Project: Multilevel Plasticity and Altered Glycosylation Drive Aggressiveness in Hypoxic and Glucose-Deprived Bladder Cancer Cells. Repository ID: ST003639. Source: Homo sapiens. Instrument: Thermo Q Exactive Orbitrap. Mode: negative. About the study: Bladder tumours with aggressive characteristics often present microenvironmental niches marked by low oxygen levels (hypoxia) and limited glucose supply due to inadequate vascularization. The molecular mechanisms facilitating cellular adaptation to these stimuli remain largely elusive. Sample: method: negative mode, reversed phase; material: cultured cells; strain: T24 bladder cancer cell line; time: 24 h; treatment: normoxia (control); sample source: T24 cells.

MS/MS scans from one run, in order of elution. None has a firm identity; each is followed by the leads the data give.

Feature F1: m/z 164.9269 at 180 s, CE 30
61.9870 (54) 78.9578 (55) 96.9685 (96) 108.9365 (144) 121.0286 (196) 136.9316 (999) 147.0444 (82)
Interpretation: Likely inorganic or metal-containing ion. (p = 0.80)

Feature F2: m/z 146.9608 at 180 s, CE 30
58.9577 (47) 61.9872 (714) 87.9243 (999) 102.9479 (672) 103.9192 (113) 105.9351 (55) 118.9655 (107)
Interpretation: Likely inorganic or metal-containing ion. (p = 0.80) The spectrum may be mixed.

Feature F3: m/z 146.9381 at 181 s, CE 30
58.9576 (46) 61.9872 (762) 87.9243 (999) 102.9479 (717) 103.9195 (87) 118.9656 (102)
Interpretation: Likely inorganic or metal-containing ion. (p = 0.80)

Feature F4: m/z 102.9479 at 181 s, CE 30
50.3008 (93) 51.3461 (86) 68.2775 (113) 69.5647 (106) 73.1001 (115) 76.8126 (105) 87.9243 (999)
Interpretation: Likely inorganic or metal-containing ion. A better scan would help confirm this. (p = 0.78)

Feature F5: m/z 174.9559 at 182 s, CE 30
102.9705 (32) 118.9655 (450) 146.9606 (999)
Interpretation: Likely inorganic or metal-containing ion. (p = 0.80)

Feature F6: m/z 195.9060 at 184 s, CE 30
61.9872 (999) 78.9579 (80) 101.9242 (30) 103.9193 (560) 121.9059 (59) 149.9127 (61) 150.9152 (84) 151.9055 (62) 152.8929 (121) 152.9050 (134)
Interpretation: Likely inorganic or metal-containing ion. (p = 0.80) The spectrum may be mixed.

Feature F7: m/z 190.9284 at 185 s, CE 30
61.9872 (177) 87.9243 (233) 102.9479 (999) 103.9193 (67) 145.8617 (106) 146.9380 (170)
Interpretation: Likely inorganic or metal-containing ion. (p = 0.80)

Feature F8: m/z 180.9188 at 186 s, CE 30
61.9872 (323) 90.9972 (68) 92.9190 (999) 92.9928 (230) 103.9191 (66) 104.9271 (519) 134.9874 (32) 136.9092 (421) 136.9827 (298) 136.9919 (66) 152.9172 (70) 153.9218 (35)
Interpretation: Likely inorganic or metal-containing ion. (p = 0.80) The spectrum may be mixed.
